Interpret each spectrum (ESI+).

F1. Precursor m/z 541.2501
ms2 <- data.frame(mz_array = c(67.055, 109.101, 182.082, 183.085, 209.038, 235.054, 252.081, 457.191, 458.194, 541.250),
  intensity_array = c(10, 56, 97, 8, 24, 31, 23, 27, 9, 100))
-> By mass alone: 109.101 C8H13+, 67.055 C5H7+. Formula: undetermined. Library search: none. RT 2.9 min.

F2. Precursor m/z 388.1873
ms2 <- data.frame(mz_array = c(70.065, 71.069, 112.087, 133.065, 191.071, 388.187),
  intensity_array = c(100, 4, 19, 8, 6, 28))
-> Formula candidates: C20H26N3O5+ 0.83. The first would be C20H25N3O5 as [M+H]+. Under C20H26N3O5+: main product ions: 191.071 C11H11O3+, 133.065 C9H9O+, 112.087 C5H10N3+, 70.065 C4H8N+. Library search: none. RT 3.0 min.

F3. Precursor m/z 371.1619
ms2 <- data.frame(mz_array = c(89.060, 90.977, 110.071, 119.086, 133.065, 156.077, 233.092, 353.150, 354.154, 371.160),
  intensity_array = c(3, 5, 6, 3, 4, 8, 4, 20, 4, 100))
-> By mass alone: 156.077 C6H10N3O2+, 119.086 C9H11+, 110.071 C5H8N3+, 89.060 C4H9O2+. Formula: undetermined. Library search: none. RT 3.0 min.

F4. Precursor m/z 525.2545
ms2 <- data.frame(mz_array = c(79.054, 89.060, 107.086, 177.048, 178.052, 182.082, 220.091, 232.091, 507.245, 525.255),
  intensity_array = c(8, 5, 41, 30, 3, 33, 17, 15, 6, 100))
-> Mass differences fit H2O to 507.245. By mass alone: 107.086 C8H11+, 89.060 C4H9O2+, 79.054 C6H7+. Formula: undetermined. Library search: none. RT 3.1 min.

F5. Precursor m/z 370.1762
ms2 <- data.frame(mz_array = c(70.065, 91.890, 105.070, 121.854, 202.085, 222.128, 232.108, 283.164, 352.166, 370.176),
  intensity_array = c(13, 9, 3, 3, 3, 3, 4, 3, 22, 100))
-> Mass differences fit H2O to 352.166. By mass alone: 105.070 C8H9+, 70.065 C4H8N+. Formula: undetermined. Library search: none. RT 3.1 min.

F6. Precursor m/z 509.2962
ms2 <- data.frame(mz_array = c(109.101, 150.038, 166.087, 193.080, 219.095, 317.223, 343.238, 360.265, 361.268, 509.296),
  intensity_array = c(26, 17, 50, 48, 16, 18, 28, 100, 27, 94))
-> By mass alone: 166.087 C9H12NO2+, 109.101 C8H13+. Formula: undetermined. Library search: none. RT 3.2 min.

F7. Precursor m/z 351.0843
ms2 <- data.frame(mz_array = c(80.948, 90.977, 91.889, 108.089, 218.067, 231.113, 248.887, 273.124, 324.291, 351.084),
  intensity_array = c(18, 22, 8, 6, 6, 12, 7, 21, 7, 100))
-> Ion formula C18H16NaO6+; adduct and structure open. This ion alone may not settle the call. RT 3.2 min.

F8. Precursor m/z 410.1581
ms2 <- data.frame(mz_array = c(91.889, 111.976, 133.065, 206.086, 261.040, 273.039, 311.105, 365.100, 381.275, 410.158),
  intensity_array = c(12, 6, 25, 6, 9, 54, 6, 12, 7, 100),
  ann = c(NA, NA, "C9H9O+", NA, "C13H9O6+", "C14H9O6+", NA, "C19H18NaO6+ (loss of C2H7N)", NA, "precursor"))
-> Best ion formula, uncertain: C21H25NNaO6+. This ion alone may not settle the call. RT 3.3 min.

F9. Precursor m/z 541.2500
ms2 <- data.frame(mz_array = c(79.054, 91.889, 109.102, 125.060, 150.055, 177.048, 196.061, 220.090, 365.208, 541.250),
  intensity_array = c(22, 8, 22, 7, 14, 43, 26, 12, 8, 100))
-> By mass alone: 125.060 C7H9O2+, 109.102 C8H13+, 79.054 C6H7+. Formula: undetermined. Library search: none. RT 3.3 min.

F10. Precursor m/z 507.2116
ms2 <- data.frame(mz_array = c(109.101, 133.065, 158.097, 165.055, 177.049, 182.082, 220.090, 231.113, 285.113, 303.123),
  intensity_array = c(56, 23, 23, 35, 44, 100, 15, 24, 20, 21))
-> By mass alone: 158.097 C11H12N+, 109.101 C8H13+. Formula: undetermined. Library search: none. RT 3.4 min.

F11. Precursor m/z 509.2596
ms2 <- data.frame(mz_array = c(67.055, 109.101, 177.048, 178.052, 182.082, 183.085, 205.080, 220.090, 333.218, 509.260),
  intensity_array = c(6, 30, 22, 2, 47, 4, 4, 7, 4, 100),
  ann = c("C5H7+", "C8H13+", "C9H9N2S+", NA, "C9H12NO3+", NA, "C11H13N2S+", "C11H14N3S+", "C19H29N2O3+", "precursor"))
-> [M+H]+ of C28H36N4O3S; a weak lead is O=C1C2C3CC(O)C(C3)C2C(=O)N1CC1CCCCC1CN1CCN(c2nsc3ccccc23)CC1 or something close to it. RT 3.4 min.
Possible structures for C28H36N4O3S [M+H]+ (probability): O=C1C2C3CCC(C3O)C2C(=O)N1CC1CCCCC1CN1CCN(c2nsc3ccccc23)CC1: 30%; O=C1C2C3CC(O)C(C3)C2C(=O)N1CC1CCCCC1CN1CCN(c2nsc3ccccc23)CC1: 18%; something else: 52%

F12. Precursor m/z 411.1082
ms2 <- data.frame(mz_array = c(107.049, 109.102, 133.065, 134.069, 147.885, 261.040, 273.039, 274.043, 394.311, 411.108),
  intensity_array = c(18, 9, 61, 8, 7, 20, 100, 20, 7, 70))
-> By mass alone: 109.102 C8H13+, 107.049 C7H7O+. Formula candidates: C19H19F3N2O3P+ 0.25. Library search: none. RT 3.6 min.

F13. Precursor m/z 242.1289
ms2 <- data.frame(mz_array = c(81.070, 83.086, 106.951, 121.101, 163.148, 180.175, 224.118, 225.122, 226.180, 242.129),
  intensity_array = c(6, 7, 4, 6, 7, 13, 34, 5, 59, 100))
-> Mass differences fit H2O to 224.118. By mass alone: 163.148 C12H19+, 121.101 C9H13+, 83.086 C6H11+, 81.070 C6H9+. Formula: undetermined. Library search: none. RT 3.9 min.

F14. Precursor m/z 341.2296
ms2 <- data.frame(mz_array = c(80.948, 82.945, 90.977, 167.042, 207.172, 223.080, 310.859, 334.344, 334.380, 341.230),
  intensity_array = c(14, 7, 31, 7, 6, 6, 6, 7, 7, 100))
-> Best ion formula, uncertain: C17H34NaO5+. This ion alone may not settle the call. RT 4.1 min.

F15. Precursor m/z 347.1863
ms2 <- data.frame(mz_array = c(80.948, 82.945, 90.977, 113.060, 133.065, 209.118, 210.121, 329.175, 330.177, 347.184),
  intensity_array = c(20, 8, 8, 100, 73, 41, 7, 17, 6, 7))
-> Mass differences fit H2O to 329.175. Formula candidates: C20H27O5+ 0.88. The first would be C20H26O5 as [M+H]+. Under C20H27O5+: peaks explained: 329.175 C20H25O4+, 209.118 C12H17O3+, 133.065 C9H9O+, 113.060 C6H9O2+. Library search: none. RT 4.3 min.

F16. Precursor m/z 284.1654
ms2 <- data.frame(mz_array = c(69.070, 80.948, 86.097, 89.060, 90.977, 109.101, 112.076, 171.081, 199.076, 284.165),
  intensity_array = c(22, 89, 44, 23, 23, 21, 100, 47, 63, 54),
  ann = c("C5H9+", NA, "C5H12N+", NA, NA, "C8H13+", "C6H10NO+", "C12H11O+", "C13H11O2+ (loss of C5H11N)", "precursor"))
-> C18H22NO2+; most likely C18H21NO2 as [M+H]+. No structure assigned. This scan alone may not settle the call. RT 4.4 min.
Possible structures for C18H21NO2 [M+H]+ (probability): O=C(C=CC=CC=Cc1ccc(O)cc1)N1CCCCC1 (in silico): 11%; something else: 89%

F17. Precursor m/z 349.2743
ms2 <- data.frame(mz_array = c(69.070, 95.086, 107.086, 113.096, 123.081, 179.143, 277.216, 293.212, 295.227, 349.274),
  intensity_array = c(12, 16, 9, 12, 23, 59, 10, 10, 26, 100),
  ann = c("C5H9+", "C7H11+", "C8H11+", "C7H13O+", "C8H11O+", "C12H19O+", "C18H29O2+ (loss of C4H8O)", "C18H29O3+ (loss of C4H8)", "C18H31O3+ (loss of C4H6)", "precursor"))
-> Best ion formula, uncertain: C22H37O3+. RT 4.4 min.

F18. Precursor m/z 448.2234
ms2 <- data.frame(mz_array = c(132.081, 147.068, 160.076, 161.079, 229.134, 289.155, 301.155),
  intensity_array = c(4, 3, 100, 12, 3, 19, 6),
  ann = c("C9H10N+", NA, "C10H10NO+", NA, NA, "C16H21N2O3+", "C17H21N2O3+"))
-> C26H30N3O4+; most likely C26H29N3O4 as [M+H]+. No structure assigned. RT 4.6 min.

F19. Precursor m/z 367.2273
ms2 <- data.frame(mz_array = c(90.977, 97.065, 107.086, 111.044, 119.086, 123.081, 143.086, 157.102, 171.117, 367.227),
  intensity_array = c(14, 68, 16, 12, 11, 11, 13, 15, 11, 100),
  ann = c(NA, "C6H9O+", "C8H11+", "C6H7O2+", "C9H11+", "C8H11O+", "C11H11+", "C12H13+", "C13H15+", "precursor"))
-> Tentatively Drospirenone, CC12CCC(=O)C=C1C1CC1C1C2CCC2(C)C1C1CC1C21CCC(=O)O1 (C24H30O3, [M+H]+). RT 4.6 min.
Possible structures for C24H30O3 [M+H]+ (probability): Drospirenone, CC12CCC(=O)C=C1C1CC1C1C2CCC2(C)C1C1CC1C21CCC(=O)O1: 66%; CC1=CC2C(CCC3(C)C2C2CC2C32CCC(=O)O2)C2(C)CCC(=O)C=C12: 8%; CC1CC2=CC(=O)CCC2(C)C2CCC3(C)C(C4=CC4C34CCC(=O)O4)C12: 4%; CC1CC2(OC1=O)C1CC1C1C3C=CC4=CC(=O)CCC4(C)C3CCC12C: 4%; something else: 18%

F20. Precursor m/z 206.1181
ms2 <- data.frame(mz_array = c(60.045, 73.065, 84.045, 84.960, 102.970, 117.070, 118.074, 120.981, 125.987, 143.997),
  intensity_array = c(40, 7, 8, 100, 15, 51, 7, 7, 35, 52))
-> Best ion formula, uncertain: C12H16NO2+. This ion alone may not settle the call. Some main peaks are unassigned, so the spectrum may be mixed. RT 4.7 min.

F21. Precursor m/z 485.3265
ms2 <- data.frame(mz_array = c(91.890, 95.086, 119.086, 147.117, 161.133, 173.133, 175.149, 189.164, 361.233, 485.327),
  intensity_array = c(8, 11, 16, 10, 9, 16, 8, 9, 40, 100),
  ann = c(NA, "C7H11+", "C9H11+", "C11H15+", "C12H17+", "C13H17+", "C13H19+", "C14H21+", NA, "precursor"))
-> Best ion formula, uncertain: C30H45O5+. RT 5.1 min.

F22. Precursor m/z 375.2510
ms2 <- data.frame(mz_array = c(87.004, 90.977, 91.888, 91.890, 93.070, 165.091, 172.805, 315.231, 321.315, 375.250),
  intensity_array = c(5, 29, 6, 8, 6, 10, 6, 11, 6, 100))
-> Best ion formula, uncertain: C21H36NaO4+. This ion alone may not settle the call. RT 5.2 min.

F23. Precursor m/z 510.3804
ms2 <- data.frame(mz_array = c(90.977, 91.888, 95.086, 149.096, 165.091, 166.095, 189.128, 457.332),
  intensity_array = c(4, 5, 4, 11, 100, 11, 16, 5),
  ann = c(NA, NA, NA, "C10H13O+", "C10H13O2+", NA, "C13H17O+", "C29H45O4+ (loss of 2 H2O + NH3)"))
-> Best ion formula, uncertain: C29H52NO6+. RT 5.3 min.

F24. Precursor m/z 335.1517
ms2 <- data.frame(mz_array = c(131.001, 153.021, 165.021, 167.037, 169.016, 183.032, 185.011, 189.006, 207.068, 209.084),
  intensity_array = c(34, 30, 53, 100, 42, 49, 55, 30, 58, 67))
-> Formula: undetermined. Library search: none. RT 6.4 min.

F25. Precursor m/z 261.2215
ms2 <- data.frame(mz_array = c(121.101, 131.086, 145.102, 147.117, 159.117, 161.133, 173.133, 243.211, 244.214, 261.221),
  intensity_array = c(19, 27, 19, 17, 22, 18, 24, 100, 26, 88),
  ann = c("C9H13+", "C10H11+", "C11H13+", "C11H15+", "C12H15+", "C12H17+", "C13H17+ (loss of C5H12O)", "C18H27+ (loss of H2O)", NA, "precursor"))
-> A weak lead: FA 18:3, C18H30O2, [M+H-H2O]+. RT 6.4 min.

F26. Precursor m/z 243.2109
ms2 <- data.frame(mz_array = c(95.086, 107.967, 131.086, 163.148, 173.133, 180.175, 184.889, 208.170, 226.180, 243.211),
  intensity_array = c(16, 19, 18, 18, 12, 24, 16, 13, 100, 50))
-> Ion formula C18H27+; adduct and structure open. This ion alone may not settle the call. RT 6.4 min.

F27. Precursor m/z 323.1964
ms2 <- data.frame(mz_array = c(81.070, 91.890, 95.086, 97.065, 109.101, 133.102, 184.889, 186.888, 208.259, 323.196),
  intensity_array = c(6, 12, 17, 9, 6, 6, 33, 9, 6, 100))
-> By mass alone: 133.102 C10H13+, 109.101 C8H13+, 97.065 C6H9O+, 95.086 C7H11+, 81.070 C6H9+. Formula: undetermined. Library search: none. RT 6.4 min.

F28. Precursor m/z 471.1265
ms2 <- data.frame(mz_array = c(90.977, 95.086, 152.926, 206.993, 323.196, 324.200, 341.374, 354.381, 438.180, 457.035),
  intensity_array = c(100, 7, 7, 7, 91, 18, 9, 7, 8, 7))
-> By mass alone: 95.086 C7H11+. Formula: undetermined. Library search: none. RT 6.4 min.

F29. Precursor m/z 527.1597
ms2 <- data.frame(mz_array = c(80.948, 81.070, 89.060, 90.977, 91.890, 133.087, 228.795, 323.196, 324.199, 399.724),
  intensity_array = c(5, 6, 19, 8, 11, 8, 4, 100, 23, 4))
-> By mass alone: 133.087 C6H13O3+, 89.060 C4H9O2+, 81.070 C6H9+. Formula: undetermined. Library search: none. RT 6.5 min.

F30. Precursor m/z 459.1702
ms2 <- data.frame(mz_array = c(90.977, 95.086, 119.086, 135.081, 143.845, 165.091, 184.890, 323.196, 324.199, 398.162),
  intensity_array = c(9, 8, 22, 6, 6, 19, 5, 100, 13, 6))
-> By mass alone: 165.091 C10H13O2+, 135.081 C9H11O+, 119.086 C9H11+, 95.086 C7H11+. Formula: undetermined. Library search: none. RT 6.5 min.

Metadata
Organism or sample type: Homo sapiens
Instrument: Q Exactive
Preparation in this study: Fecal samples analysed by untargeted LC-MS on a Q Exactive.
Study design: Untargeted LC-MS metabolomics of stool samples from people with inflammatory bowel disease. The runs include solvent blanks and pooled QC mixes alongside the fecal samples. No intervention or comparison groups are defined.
Clinical group: inflammatory bowel disease
Material: feces
Study: IBD Stool Samples Metabolomics
Tags: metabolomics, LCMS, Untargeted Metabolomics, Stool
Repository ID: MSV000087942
